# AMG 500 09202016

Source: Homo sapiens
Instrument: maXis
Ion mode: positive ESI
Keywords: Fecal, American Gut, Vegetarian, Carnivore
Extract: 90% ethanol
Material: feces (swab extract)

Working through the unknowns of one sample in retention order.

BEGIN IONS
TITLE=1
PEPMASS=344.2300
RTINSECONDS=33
89.0593 100 C4H9O2+ (piece *CCOCCO)
90.0618 6
103.0368 5
107.0688 4
133.0862 97 C6H13O3+ (piece *CCOCCOCCO)
134.0877 5
177.1125 43 C8H17O4+ (piece *CCOCCOCCOCCO)
195.1196 7
221.1427 8
239.1519 16 C13H21NO3+•
283.1698 5
327.2032 99
328.2086 28
344.2273 5 C14H34NO8+ (precursor)
END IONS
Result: [M+NH4]+ of C14H30O8, probably heptaethylene glycol, OCCOCCOCCOCCOCCOCCOCCO. This scan alone may not settle the call.
Possible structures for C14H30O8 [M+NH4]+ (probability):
  heptaethylene glycol, OCCOCCOCCOCCOCCOCCOCCO, p=0.86
  other, p=0.14

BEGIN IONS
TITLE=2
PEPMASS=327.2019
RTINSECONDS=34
81.0697 5 C6H9+
89.0597 97 C4H9O2+
90.0630 8
109.1034 3
127.1375 3
133.0858 100 C6H13O3+
134.0924 8
177.1117 17 C8H17O4+
179.0509 3
195.1108 3
239.1523 8
283.1800 8
310.8805 3
327.1998 19 C14H31O8+ (precursor)
END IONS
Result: Tentatively heptaethylene glycol, OCCOCCOCCOCCOCCOCCOCCO (C14H30O8, [M+H]+). Class: Organooxygen compounds. This scan alone may not settle the call.
Possible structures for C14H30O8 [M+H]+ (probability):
  heptaethylene glycol, OCCOCCOCCOCCOCCOCCOCCO, p=0.62
  other, p=0.38

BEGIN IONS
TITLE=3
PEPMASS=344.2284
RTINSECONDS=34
87.0435 5 C4H7O2+
89.0584 77
91.0549 4
129.0504 4
133.0858 76 C6H13O3+
134.0923 7
177.1147 20 C11H15NO+•
195.1370 4
221.1476 8
283.1729 11
309.1942 6
327.1625 5
327.2009 100 C14H31O8+ loss of NH3
328.2063 18
END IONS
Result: Ion formula probably C14H34NO8+. This scan alone may not settle the call.

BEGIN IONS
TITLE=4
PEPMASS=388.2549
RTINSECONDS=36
87.0462 4
89.0596 100 C4H9O2+ (piece *CCOCCO)
131.0711 6 C6H11O3+
133.0861 62 C6H13O3+ (piece *CCOCCOCCO)
134.0924 5
177.1116 46 C8H17O4+ (piece *CCOCCOCCOCCO)
195.1252 5
221.1379 4
265.1622 6
283.1759 8 C12H27O7+ (piece *OCCOCCOCCOCCOCCOCCO)
327.2027 5 C14H31O8+ (piece *OCCOCCOCCOCCOCCOCCOCCO)
371.2258 95 C16H35O9+ loss of NH3
372.2301 27
386.1417 5
END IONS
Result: [M+NH4]+ of C16H34O9, probably Octaethylene glycol, OCCOCCOCCOCCOCCOCCOCCOCCO.
Possible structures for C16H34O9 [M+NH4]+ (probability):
  Octaethylene glycol, OCCOCCOCCOCCOCCOCCOCCOCCO, p=0.89
  other, p=0.11

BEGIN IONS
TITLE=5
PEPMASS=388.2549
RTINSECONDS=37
89.0590 95 C4H9O2+ (piece *CCOCCO)
107.0703 3
133.0852 90 C6H13O3+ (piece *CCOCCOCCO)
134.0909 9
177.1126 45 C8H17O4+ (piece *CCOCCOCCOCCO)
221.1388 9
239.1487 3
265.1648 5
283.1689 6
327.2005 10 C14H31O8+ (piece *OCCOCCOCCOCCOCCOCCOCCO)
371.2276 100 C16H35O9+ loss of NH3
372.2248 9
373.2346 5
388.2554 5 C16H38NO9+ (precursor)
END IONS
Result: [M+NH4]+ of C16H34O9, probably Octaethylene glycol, OCCOCCOCCOCCOCCOCCOCCOCCO.
Possible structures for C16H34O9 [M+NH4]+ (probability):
  Octaethylene glycol, OCCOCCOCCOCCOCCOCCOCCOCCO, p=0.90
  other, p=0.10

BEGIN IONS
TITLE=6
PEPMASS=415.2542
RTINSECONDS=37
87.0420 8
89.0597 74 C4H9O2+ (piece *CCOCCO)
133.0853 100 C6H13O3+ (piece *CCOCCOCCO)
134.0896 8
177.1113 40 C8H17O4+ (piece *CCOCCOCCOCCO)
221.1356 9
265.0613 5
268.0609 7
283.1504 5
298.0693 6
300.8642 6
365.8694 5
371.2322 13
415.2518 14 C18H39O10+ (precursor)
END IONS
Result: [M+H]+ of C18H38O10, probably Nonaethylene glycol, OCCOCCOCCOCCOCCOCCOCCOCCOCCO. This scan alone may not settle the call.
Possible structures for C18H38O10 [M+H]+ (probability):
  Nonaethylene glycol, OCCOCCOCCOCCOCCOCCOCCOCCOCCO, p=0.90
  other, p=0.10

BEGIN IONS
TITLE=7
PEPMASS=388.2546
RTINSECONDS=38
89.0598 66 C4H9O2+ (piece *CCOCCO)
103.0383 6 C4H7O3+
107.0695 5 C4H11O3+ (piece *OCCOCCO)
133.0865 78 C6H13O3+ (piece *CCOCCOCCO)
177.1128 62 C8H17O4+ (piece *CCOCCOCCOCCO)
178.1121 5
221.1410 5
239.1463 4
265.1764 5
283.1729 4
327.1988 7
371.2275 100 C16H35O9+ loss of NH3
372.2328 14
388.2520 3 C16H38NO9+ (precursor)
END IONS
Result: [M+NH4]+ of C16H34O9, probably Octaethylene glycol, OCCOCCOCCOCCOCCOCCOCCOCCO. Class: Organooxygen compounds.
Possible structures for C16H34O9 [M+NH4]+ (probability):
  Octaethylene glycol, OCCOCCOCCOCCOCCOCCOCCOCCO, p=0.89
  other, p=0.11

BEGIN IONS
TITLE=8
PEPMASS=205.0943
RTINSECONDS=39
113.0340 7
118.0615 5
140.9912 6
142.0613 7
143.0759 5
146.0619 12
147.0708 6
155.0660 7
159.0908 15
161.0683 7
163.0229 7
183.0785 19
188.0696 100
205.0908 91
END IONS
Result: Low-mass fragments fit 159.0908 C10H11N2+, 113.0340 C4H5N2O2+.

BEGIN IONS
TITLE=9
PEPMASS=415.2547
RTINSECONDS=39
87.0405 7
89.0592 100 C4H9O2+ (piece *CCOCCO)
107.0677 15
133.0853 77 C6H13O3+ (piece *CCOCCOCCO)
134.0872 8
177.1115 38 C8H17O4+ (piece *CCOCCOCCOCCO)
246.9722 4
285.8367 5
337.8846 5
355.8506 5
371.2226 19
413.1844 6
413.2683 4
415.2569 14 C18H39O10+ (precursor)
END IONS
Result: [M+H]+ of C18H38O10, probably Nonaethylene glycol, OCCOCCOCCOCCOCCOCCOCCOCCOCCO. This scan alone may not settle the call.
Possible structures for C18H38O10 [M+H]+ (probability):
  Nonaethylene glycol, OCCOCCOCCOCCOCCOCCOCCOCCOCCO, p=0.90
  other, p=0.10

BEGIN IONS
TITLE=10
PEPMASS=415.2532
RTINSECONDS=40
89.0594 100 C4H9O2+ (piece *CCOCCO)
131.0718 9
133.0857 88 C6H13O3+ (piece *CCOCCOCCO)
135.1044 5
139.0061 4
147.0641 4
177.1113 35 C8H17O4+ (piece *CCOCCOCCOCCO)
178.1104 4
221.1393 8 C10H21O5+ (piece *CCOCCOCCOCCOCCO)
265.1669 9
281.0867 5
314.9445 5
327.2210 4
371.2313 26
END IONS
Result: [M+H]+ of C18H38O10, probably Nonaethylene glycol, OCCOCCOCCOCCOCCOCCOCCOCCOCCO. This scan alone may not settle the call.
Possible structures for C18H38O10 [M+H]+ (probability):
  Nonaethylene glycol, OCCOCCOCCOCCOCCOCCOCCOCCOCCO, p=0.86
  other, p=0.14

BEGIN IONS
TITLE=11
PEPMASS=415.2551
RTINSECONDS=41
79.0531 3
87.0460 4
89.0595 100 C4H9O2+ (piece *CCOCCO)
103.0413 3
105.0687 4
115.0746 3
133.0852 74 C6H13O3+ (piece *CCOCCOCCO)
134.0883 9
177.1114 24 C8H17O4+ (piece *CCOCCOCCOCCO)
221.1368 10 C10H21O5+ (piece *CCOCCOCCOCCOCCO)
283.1732 7 C12H27O7+ (piece *OCCOCCOCCOCCOCCOCCO)
361.1494 5
371.2302 18
415.2612 14
END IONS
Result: [M+H]+ of C18H38O10, probably Nonaethylene glycol, OCCOCCOCCOCCOCCOCCOCCOCCOCCO. Class: Organooxygen compounds.
Possible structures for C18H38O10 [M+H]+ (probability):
  Nonaethylene glycol, OCCOCCOCCOCCOCCOCCOCCOCCOCCO, p=0.81
  other, p=0.19

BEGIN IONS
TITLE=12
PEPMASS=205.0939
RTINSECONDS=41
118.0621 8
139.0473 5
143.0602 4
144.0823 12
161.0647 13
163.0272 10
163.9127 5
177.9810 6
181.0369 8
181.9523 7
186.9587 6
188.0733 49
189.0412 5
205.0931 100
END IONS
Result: Unassigned.

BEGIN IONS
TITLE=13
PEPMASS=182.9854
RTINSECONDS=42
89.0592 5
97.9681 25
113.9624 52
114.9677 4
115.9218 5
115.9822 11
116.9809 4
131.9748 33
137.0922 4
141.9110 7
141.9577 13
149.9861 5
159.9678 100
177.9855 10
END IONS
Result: Likely inorganic or metal-containing ion.

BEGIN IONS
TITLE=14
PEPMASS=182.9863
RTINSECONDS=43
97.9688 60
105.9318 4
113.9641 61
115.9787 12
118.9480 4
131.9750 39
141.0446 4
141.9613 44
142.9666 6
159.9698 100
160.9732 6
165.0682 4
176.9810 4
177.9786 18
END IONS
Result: Likely inorganic or metal-containing ion.

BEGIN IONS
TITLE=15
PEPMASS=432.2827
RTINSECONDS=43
89.0596 67 C4H9O2+
90.0627 11
131.0729 5
133.0867 100 C6H13O3+
134.0884 14
177.1131 30
207.1335 6
221.1392 16 C10H21O5+
239.1403 7
283.1772 7
327.2018 14 C14H31O8+
415.2591 64
416.2526 10
430.1770 9
END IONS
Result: Ion formula probably C18H42NO10+. This scan alone may not settle the call.

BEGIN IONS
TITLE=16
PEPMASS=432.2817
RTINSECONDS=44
87.0436 11 C4H7O2+
89.0594 73 C4H9O2+ (piece *CCOCCO)
90.0614 10
131.0716 8
133.0867 89 C6H13O3+ (piece *CCOCCOCCO)
175.0940 9
177.1135 51
178.1154 10
221.1434 28
309.1883 10
371.2296 10
415.2545 100 C18H39O10+ loss of NH3
416.2492 13 C17H38NO10+ loss of CH4
432.2820 10 C18H42NO10+ (precursor)
END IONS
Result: [M+NH4]+ of C18H38O10, probably Nonaethylene glycol, OCCOCCOCCOCCOCCOCCOCCOCCOCCO.
Possible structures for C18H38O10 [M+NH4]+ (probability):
  Nonaethylene glycol, OCCOCCOCCOCCOCCOCCOCCOCCOCCO, p=0.83
  other, p=0.17

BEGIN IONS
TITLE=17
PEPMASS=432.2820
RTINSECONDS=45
89.0597 75 C4H9O2+ (piece *CCOCCO)
131.0690 7
133.0857 100 C6H13O3+ (piece *CCOCCOCCO)
177.1129 66 C8H17O4+ (piece *CCOCCOCCOCCO)
178.1131 6
197.0523 5
221.1357 8
309.1817 7
327.2015 5 C14H31O8+ (piece *OCCOCCOCCOCCOCCOCCOCCO)
371.2321 22
397.2368 5
415.2555 78 C18H39O10+ loss of NH3
416.2638 12
432.2859 13
END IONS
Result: [M+NH4]+ of C18H38O10, probably Nonaethylene glycol, OCCOCCOCCOCCOCCOCCOCCOCCOCCO.
Possible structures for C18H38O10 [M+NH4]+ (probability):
  Nonaethylene glycol, OCCOCCOCCOCCOCCOCCOCCOCCOCCO, p=0.83
  other, p=0.17

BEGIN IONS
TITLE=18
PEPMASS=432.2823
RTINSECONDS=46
87.0426 7
89.0589 89 C4H9O2+ (piece *CCOCCO)
131.0691 6
133.0858 93 C6H13O3+ (piece *CCOCCOCCO)
175.0989 8
177.1128 83 C8H17O4+ (piece *CCOCCOCCOCCO)
221.1417 18 C13H19NO2+•
239.1503 8
283.1744 6 C12H27O7+ (piece *OCCOCCOCCOCCOCCOCCO)
327.2022 17 C14H31O8+ (piece *OCCOCCOCCOCCOCCOCCOCCO)
371.2294 19 C16H35O9+ (piece *OCCOCCOCCOCCOCCOCCOCCOCCO)
415.2554 100 C18H39O10+ loss of NH3
416.2571 18
432.2809 18 C18H42NO10+ (precursor)
END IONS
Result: [M+NH4]+ of C18H38O10, probably Nonaethylene glycol, OCCOCCOCCOCCOCCOCCOCCOCCOCCO.
Possible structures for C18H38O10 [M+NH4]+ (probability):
  Nonaethylene glycol, OCCOCCOCCOCCOCCOCCOCCOCCOCCO, p=0.85
  other, p=0.15

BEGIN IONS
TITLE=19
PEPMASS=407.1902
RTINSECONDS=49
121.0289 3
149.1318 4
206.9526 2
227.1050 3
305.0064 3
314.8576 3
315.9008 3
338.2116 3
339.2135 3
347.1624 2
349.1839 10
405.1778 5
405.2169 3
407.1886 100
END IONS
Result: Ion formula probably C16H32NaO10+.

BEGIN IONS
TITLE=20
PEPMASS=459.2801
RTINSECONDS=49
87.0462 17
89.0577 56
132.0733 6
133.0853 100 C6H13O3+ (piece *CCOCCOCCO)
161.1292 7
177.1122 41 C8H17O4+ (piece *CCOCCOCCOCCO)
221.1315 7 C17H17+
239.1497 9 C10H23O6+ (piece *OCCOCCOCCOCCOCCO)
265.1761 7
312.8889 6
399.1705 7
415.2531 15 C18H39O10+ loss of C2H4O
448.8660 6
457.2228 6
END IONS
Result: [M+H]+ of C20H42O11, probably decaethylene glycol, OCCOCCOCCOCCOCCOCCOCCOCCOCCOCCO.
Possible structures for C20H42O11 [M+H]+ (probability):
  decaethylene glycol, OCCOCCOCCOCCOCCOCCOCCOCCOCCOCCO, p=0.80
  other, p=0.20

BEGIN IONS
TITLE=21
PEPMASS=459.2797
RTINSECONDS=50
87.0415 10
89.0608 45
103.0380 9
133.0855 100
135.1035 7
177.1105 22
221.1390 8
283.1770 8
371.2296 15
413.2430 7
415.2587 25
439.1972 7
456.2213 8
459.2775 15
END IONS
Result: [M+H]+ of C20H42O11, probably decaethylene glycol, OCCOCCOCCOCCOCCOCCOCCOCCOCCOCCO.

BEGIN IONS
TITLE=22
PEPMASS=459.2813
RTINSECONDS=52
89.0592 76 C4H9O2+ (piece *CCOCCO)
133.0858 100 C6H13O3+ (piece *CCOCCOCCO)
135.1002 6
177.1156 14
219.1174 6 C17H15+
263.1271 8
299.7016 9
311.2245 5
312.3146 8
327.1964 9
339.2220 6
415.2528 10 C18H39O10+ loss of C2H4O
457.1224 6
457.2054 6
END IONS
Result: [M+H]+ of C20H42O11, probably decaethylene glycol, OCCOCCOCCOCCOCCOCCOCCOCCOCCOCCO.
Possible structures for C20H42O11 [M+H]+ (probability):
  decaethylene glycol, OCCOCCOCCOCCOCCOCCOCCOCCOCCOCCO, p=0.82
  other, p=0.18

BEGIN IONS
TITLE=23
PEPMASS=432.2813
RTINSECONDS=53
89.0596 60 C4H9O2+ (piece *CCOCCO)
131.0690 6
133.0859 78 C6H13O3+ (piece *CCOCCOCCO)
134.0897 10
177.1124 59 C8H17O4+ (piece *CCOCCOCCOCCO)
178.1169 4
221.1402 17 C13H19NO2+•
265.1628 6
309.1891 4
327.2000 6 C14H31O8+ (piece *OCCOCCOCCOCCOCCOCCOCCO)
371.2315 6
415.2547 100 C18H39O10+ loss of NH3
416.2587 18
432.2804 6 C18H42NO10+ (precursor)
END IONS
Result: [M+NH4]+ of C18H38O10, probably Nonaethylene glycol, OCCOCCOCCOCCOCCOCCOCCOCCOCCO.
Possible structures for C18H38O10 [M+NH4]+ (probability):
  Nonaethylene glycol, OCCOCCOCCOCCOCCOCCOCCOCCOCCO, p=0.86
  other, p=0.14

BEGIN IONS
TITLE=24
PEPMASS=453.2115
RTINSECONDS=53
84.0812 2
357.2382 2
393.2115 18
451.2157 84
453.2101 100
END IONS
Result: Ion formula probably C18H38KO10+. Another ion of the same compound would help confirm this.

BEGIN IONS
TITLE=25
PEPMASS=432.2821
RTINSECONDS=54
89.0593 66 C4H9O2+ (piece *CCOCCO)
131.0716 4
133.0863 100 C6H13O3+ (piece *CCOCCOCCO)
134.0909 10
177.1132 52
178.1156 6
221.1396 11 C13H19NO2+•
265.1674 4
283.1804 4
327.2034 5
371.2303 6
415.2543 75 C18H39O10+ loss of NH3
416.2634 9
432.2834 9 C18H42NO10+ (precursor)
END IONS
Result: [M+NH4]+ of C18H38O10, probably Nonaethylene glycol, OCCOCCOCCOCCOCCOCCOCCOCCOCCO.
Possible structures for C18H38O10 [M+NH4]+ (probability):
  Nonaethylene glycol, OCCOCCOCCOCCOCCOCCOCCOCCOCCO, p=0.86
  other, p=0.14

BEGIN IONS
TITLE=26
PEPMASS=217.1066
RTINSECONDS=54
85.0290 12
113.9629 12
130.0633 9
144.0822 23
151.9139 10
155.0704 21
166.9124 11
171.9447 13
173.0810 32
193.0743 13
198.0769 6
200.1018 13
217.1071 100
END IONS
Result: The ion is C10H17O5+. This scan alone may not settle the call.

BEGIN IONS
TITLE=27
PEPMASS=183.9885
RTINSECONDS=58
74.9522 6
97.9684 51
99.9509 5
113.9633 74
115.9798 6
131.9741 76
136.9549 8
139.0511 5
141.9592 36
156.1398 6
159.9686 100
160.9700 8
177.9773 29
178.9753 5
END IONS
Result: Likely inorganic or metal-containing ion.

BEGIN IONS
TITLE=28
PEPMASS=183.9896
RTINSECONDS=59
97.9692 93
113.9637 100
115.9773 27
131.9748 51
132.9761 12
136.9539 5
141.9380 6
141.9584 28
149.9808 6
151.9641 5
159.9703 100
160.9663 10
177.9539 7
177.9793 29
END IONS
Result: Likely inorganic or metal-containing ion.

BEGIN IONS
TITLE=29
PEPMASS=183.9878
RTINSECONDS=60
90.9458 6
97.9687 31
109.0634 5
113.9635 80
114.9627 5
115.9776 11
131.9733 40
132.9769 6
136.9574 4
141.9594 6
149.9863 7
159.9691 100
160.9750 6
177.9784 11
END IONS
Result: Likely inorganic or metal-containing ion.
